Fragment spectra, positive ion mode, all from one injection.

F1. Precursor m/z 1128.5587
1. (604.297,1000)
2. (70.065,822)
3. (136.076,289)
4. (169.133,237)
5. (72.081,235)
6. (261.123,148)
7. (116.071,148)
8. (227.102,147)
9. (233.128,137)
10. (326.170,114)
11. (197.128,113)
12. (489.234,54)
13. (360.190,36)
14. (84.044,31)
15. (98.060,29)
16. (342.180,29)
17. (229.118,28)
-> By mass alone: 169.133 C9H17N2O+, 136.076 C8H10NO+, 116.071 C5H10NO2+, 72.081 C4H10N+, 70.065 C4H8N+. Often a marker: 136.076 (tyrosine immonium), 70.065 (proline immonium); isomers are possible. RT = 3.7 min

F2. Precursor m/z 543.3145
1. (70.065,1000) "C4H8N+"
2. (543.314,776) "C24H43N6O8+ (precursor)"
3. (244.129,604) "C10H18N3O4+"
4. (86.096,374) "C5H12N+"
5. (147.076,300) "C5H11N2O3+"
6. (72.081,195) "C4H10N+"
7. (130.050,112) "C5H8NO3+"
8. (314.171,73) "C14H24N3O5+"
9. (84.044,55) "C4H6NO+"
10. (227.102,55) "C10H15N2O4+"
11. (110.071,37)
12. (84.081,32)
13. (217.119,25)
14. (357.214,25)
15. (187.108,23)
16. (159.113,22)
17. (129.102,22)
18. (101.071,21)
-> [M+H]+ of C24H42N6O8; a weak lead is CCC(C)C(NC(=O)C(CO)NC(=O)C(N)C(C)C)C(=O)N1CCCC1C(=O)NC(CCC(N)=O)C(=O)O or something close to it. RT = 3.8 min

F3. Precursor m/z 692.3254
1. (120.081,1000) "C8H10N+"
2. (70.065,852) "C4H8N+"
3. (692.324,788) "C31H46N7O11+ (precursor)"
4. (230.113,380) "C9H16N3O4+"
5. (86.096,115) "C5H12N+"
6. (213.087,69) "C9H13N2O4+"
7. (217.097,65) "C12H13N2O2+"
8. (463.218,64)
9. (201.123,58) "C9H17N2O3+"
10. (133.061,57) "C4H9N2O3+"
11. (332.123,53) "C16H18N3O5+"
12. (207.113,40) "C11H15N2O2+"
13. (350.134,35)
14. (235.108,30)
15. (185.092,29)
16. (162.091,23)
17. (84.044,20)
-> Likely formula C31H45N7O11 ([M+H]+, ion C31H46N7O11+). RT = 3.8 min.
Candidates for C31H45N7O11 [M+H]+, with the chance of each: CCC(C)C(NC(=O)C(CC(=O)O)NC(=O)C(CO)NC(=O)C(N)Cc1ccccc1)C(=O)N1CCCC1C(=O)NC(CC(N)=O)C(=O)O (in silico): 16% | other: 84%

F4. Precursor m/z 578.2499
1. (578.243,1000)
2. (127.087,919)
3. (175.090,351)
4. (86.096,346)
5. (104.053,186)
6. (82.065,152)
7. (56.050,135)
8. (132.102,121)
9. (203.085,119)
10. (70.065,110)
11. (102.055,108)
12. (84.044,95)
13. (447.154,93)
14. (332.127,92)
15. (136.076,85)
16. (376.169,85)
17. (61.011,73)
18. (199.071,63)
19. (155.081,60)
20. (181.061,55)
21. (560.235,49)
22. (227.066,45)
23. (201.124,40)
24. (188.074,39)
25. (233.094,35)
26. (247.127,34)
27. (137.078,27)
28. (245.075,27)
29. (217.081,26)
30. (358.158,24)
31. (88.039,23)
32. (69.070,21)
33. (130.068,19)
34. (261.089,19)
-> Ranked ion formulas (unconfirmed): C23H40N5O10S+ (94% of fragment height). By mass alone: 136.076 C8H10NO+, 132.102 C6H14NO2+, 127.087 C6H11N2O+, 102.055 C4H8NO2+, 86.096 C5H12N+, 84.044 C4H6NO+, 82.065 C5H8N+, 70.065 C4H8N+, 56.050 C3H6N+. Often a marker: 86.096 (leucine or isoleucine immonium); isomers are possible. RT = 3.8 min

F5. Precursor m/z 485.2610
1. (243.134,1000) "C11H19N2O4+"
2. (86.096,704) "C5H12N+"
3. (84.044,485) "C4H6NO+"
4. (132.102,411) "C6H14NO2+"
5. (197.128,381) "C10H17N2O2+"
6. (485.262,96) "C22H37N4O8+ (precursor)"
7. (70.065,62) "C4H8N+"
8. (141.066,44) "C6H9N2O2+"
9. (129.066,39)
-> Tentative composition C22H37N4O8+. Class: Carboxylic acids and derivatives. RT = 3.9 min

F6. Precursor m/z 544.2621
1. (86.096,1000) "C5H12N+"
2. (439.218,516) "C20H31N4O7+"
3. (102.055,461) "C4H8NO2+"
4. (197.092,424) "C9H13N2O3+"
5. (70.065,256) "C4H8N+"
6. (127.087,237) "C6H11N2O+"
7. (544.256,208) "C23H38N5O10+ (precursor)"
8. (84.044,207) "C4H6NO+"
9. (219.134,146) "C9H19N2O4+"
10. (155.081,100) "C7H11N2O2+"
11. (526.250,89) "C23H36N5O9+ (loss of H2O)"
12. (326.134,75) "C14H20N3O6+"
13. (72.081,73) "C4H10N+"
14. (411.223,59)
15. (99.092,47) "C5H11N2+"
16. (84.081,28)
17. (56.050,24)
18. (85.040,22)
-> Tentative composition C23H38N5O10+. RT = 3.9 min

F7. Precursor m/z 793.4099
1. (70.065,1000) "C4H8N+"
2. (397.207,514)
3. (229.154,135) "C11H21N2O3+"
4. (183.149,90) "C10H19N2O+"
5. (266.113,83) "C12H16N3O4+"
6. (351.201,42) "C16H31O8+"
7. (84.044,26)
8. (183.077,22)
9. (86.096,21)
-> Likely formula C18H28N4O6 ([2M+H]+, ion C36H57N8O12+). This ion alone may not settle the call. RT = 4.0 min

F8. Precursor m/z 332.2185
1. (173.128,1000) "C8H17N2O2+"
2. (86.096,919) "C5H12N+"
3. (201.123,552) "C9H17N2O3+"
4. (72.081,226) "C4H10N+"
5. (70.065,195) "C4H8N+"
6. (60.045,191) "C2H6NO+"
7. (128.107,126) "C7H14NO+"
8. (87.055,115) "C3H7N2O+"
9. (69.070,71) "C5H9+"
10. (132.102,71) "C6H14NO2+"
11. (118.086,66) "C5H12NO2+"
12. (84.044,47) "C4H6NO+"
13. (56.050,46) "C3H6N+"
14. (105.066,40) "C3H9N2O2+"
15. (332.218,39) "C15H30N3O5+ (precursor)"
16. (73.084,30)
17. (129.102,28)
18. (55.054,23)
19. (191.081,22)
-> [M+H]+ of C15H29N3O5; a weak lead is Ser-Ile-Leu, CCC(C)C(NC(=O)C(N)CO)C(=O)NC(CC(C)C)C(=O)O or something close to it. Class: Carboxylic acids and derivatives. RT = 4.0 min.
Candidates for C15H29N3O5 [M+H]+, with the chance of each: Ser-Ile-Ile, CCC(C)C(NC(=O)C(NC(=O)C(N)CO)C(C)CC)C(=O)O: 16% | Ser-Ile-Leu, CCC(C)C(NC(=O)C(N)CO)C(=O)NC(CC(C)C)C(=O)O: 10% | Ser-Leu-Leu, CC(C)CC(NC(=O)C(CC(C)C)NC(=O)C(N)CO)C(=O)O: 4% | Ser-Leu-Ile, CCC(C)C(NC(=O)C(CC(C)C)NC(=O)C(N)CO)C(=O)O: 4% | other: 66%

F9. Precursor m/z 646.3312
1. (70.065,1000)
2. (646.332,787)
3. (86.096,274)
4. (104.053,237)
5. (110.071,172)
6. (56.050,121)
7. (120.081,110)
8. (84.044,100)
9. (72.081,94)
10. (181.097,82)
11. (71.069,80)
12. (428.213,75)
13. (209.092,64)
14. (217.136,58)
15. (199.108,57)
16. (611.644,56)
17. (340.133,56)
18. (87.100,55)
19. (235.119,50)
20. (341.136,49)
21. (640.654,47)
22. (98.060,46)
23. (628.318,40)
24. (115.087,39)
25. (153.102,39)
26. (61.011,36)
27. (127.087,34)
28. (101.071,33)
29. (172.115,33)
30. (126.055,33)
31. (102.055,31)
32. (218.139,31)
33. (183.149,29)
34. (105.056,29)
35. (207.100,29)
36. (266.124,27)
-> By mass alone: 120.081 C8H10N+, 110.071 C5H8N3+, 86.096 C5H12N+, 84.044 C4H6NO+, 72.081 C4H10N+, 70.065 C4H8N+, 56.050 C3H6N+. Often a marker: 110.071 (histidine immonium), 86.096 (leucine or isoleucine immonium), 70.065 (proline immonium); isomers are possible. RT = 4.3 min

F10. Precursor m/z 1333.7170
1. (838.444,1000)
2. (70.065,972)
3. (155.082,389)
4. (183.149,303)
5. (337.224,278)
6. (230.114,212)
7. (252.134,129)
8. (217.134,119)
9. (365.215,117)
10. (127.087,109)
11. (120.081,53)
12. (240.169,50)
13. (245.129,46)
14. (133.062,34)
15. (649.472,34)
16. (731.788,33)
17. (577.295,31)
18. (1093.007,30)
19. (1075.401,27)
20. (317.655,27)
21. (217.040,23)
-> By mass alone: 155.082 C7H11N2O2+, 127.087 C6H11N2O+, 120.081 C8H10N+, 70.065 C4H8N+. Often a marker: 70.065 (proline immonium); isomers are possible. RT = 4.3 min

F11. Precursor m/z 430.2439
1. (430.244,1000) "C21H36NO8+ (precursor)"
2. (216.123,595) "C10H18NO4+"
3. (70.065,450) "C4H8N+"
4. (159.065,347) "C7H11O4+"
5. (123.117,250) "C9H15+"
6. (99.044,226) "C5H7O2+"
7. (115.039,226) "C5H7O3+"
8. (84.081,202) "C5H10N+"
9. (81.070,197) "C6H9+"
10. (116.071,159) "C5H10NO2+"
11. (102.091,132) "C5H12NO+"
12. (72.081,87) "C4H10N+"
13. (86.096,81) "C5H12N+"
14. (87.044,54) "C4H7O2+"
15. (55.018,30) "C3H3O+"
16. (84.045,30) "C4H6NO+"
17. (95.085,29) "C7H11+"
18. (242.138,25) "C12H20NO4+"
19. (110.071,22)
20. (117.074,19)
21. (67.054,18)
22. (74.060,18)
23. (137.071,17)
24. (183.149,16)
25. (217.133,16)
26. (176.091,16)
27. (115.087,16)
28. (120.081,15)
29. (71.068,15)
30. (57.070,15)
31. (143.118,14)
32. (55.055,14)
33. (111.922,13)
-> Tentative composition C21H36NO8+. RT = 4.4 min.
Candidates for C21H35NO8 [M+H]+, with the chance of each: CC1(C)CC(OC(=O)CCCC(=O)O)CC(C)(C)N1CCOC(=O)CCCC(=O)O (in silico): 14% | other: 86%

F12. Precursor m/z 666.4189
1. (70.065,1000) "C4H8N+"
2. (666.418,717) "C32H56N7O8+ (precursor)"
3. (229.154,528) "C11H21N2O3+"
4. (86.096,458) "C5H12N+"
5. (326.207,412) "C16H28N3O4+"
6. (228.134,103) "C10H18N3O3+"
7. (183.113,67) "C9H15N2O2+"
8. (183.149,56) "C10H19N2O+"
9. (126.055,55) "C6H8NO2+"
10. (98.060,53) "C5H8NO+"
11. (211.108,40) "C10H15N2O3+"
12. (116.070,36)
13. (439.290,35)
14. (211.144,33)
15. (195.113,31)
16. (200.139,29)
17. (141.102,25)
-> Tentative composition C32H56N7O8+. Class: Polypeptides. RT = 4.7 min

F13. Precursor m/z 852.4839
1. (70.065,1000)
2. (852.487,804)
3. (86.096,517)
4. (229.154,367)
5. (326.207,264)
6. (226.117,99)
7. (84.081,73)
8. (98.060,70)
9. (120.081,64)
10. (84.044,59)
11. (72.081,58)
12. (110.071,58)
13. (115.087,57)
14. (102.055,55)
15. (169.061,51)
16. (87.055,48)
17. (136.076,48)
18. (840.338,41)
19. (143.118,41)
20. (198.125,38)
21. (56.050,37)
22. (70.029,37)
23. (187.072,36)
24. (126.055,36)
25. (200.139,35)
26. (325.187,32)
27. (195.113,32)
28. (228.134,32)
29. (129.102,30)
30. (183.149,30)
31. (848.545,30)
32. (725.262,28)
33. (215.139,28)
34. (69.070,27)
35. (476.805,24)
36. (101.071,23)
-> By mass alone: 169.061 C7H9N2O3+, 120.081 C8H10N+, 115.087 C5H11N2O+, 110.071 C5H8N3+, 102.055 C4H8NO2+, 98.060 C5H8NO+, 86.096 C5H12N+, 84.081 C5H10N+, 84.044 C4H6NO+, 72.081 C4H10N+, 70.065 C4H8N+. Often a marker: 86.096 (leucine or isoleucine immonium), 70.065 (proline immonium); isomers are possible. RT = 4.8 min

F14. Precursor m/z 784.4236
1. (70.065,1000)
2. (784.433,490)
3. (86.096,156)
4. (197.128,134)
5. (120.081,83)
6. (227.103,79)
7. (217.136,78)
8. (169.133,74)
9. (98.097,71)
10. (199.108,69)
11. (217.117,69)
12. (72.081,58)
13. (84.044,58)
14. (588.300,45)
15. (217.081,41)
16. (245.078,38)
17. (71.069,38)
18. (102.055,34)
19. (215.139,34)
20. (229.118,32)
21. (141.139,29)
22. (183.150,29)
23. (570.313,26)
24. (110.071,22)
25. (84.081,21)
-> By mass alone: 169.133 C9H17N2O+, 120.081 C8H10N+, 98.097 C6H12N+, 86.096 C5H12N+, 84.044 C4H6NO+, 72.081 C4H10N+, 70.065 C4H8N+. Often a marker: 86.096 (leucine or isoleucine immonium), 70.065 (proline immonium); isomers are possible. RT = 4.8 min

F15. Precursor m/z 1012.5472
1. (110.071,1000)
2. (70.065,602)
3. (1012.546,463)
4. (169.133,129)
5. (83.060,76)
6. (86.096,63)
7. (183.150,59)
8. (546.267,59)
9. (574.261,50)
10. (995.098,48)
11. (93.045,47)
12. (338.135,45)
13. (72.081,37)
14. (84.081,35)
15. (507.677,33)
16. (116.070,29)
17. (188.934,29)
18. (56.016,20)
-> By mass alone: 169.133 C9H17N2O+, 110.071 C5H8N3+, 86.096 C5H12N+, 83.060 C4H7N2+, 70.065 C4H8N+. Often a marker: 110.071 (histidine immonium), 70.065 (proline immonium); isomers are possible. RT = 4.8 min

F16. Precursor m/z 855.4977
1. (70.065,1000) "C4H8N+"
2. (855.496,977) "C43H67N8O10+ (precursor)"
3. (72.081,428) "C4H10N+"
4. (263.139,340) "C14H19N2O3+"
5. (298.176,191) "C14H24N3O4+"
6. (360.191,184) "C19H26N3O4+"
7. (169.133,161) "C9H17N2O+"
8. (197.128,146) "C10H17N2O2+"
9. (171.113,129) "C8H15N2O2+"
10. (199.108,128) "C9H15N2O3+"
11. (296.197,69) "C15H26N3O3+"
12. (280.165,53) "C14H22N3O3+"
13. (98.060,53) "C5H8NO+"
14. (126.055,51) "C6H8NO2+"
15. (397.242,51)
16. (55.055,34)
17. (74.060,33)
18. (236.139,32)
19. (171.149,27)
20. (496.312,27)
21. (369.251,27)
22. (181.097,25)
23. (155.081,24)
24. (234.160,24)
25. (153.102,22)
26. (379.236,21)
27. (195.113,21)
-> [M+H]+ of C43H66N8O10; a weak lead is CC(C)C(NC(=O)C(NC(=O)C1CCCN1C(=O)C(N)C(C)O)C(C)C)C(=O)NC(C(=O)N1CCCC1C(=O)N1CCCC1C(=O)NC(Cc1ccccc1)C(=O)O)C(C)C or something close to it. Class: Polypeptides. RT = 4.8 min.
Candidates for C43H66N8O10 [M+H]+, with the chance of each: CC(C)C(NC(=O)C(NC(=O)C1CCCN1C(=O)C(N)C(C)O)C(C)C)C(=O)NC(C(=O)N1CCCC1C(=O)N1CCCC1C(=O)NC(Cc1ccccc1)C(=O)O)C(C)C: 50% | other: 50%

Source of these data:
Mass spectrometer: Q Exactive
Run type: blank
Study: P aeruginosa specialized metabolome
Keywords: cystic fibrosis, pseudomonas
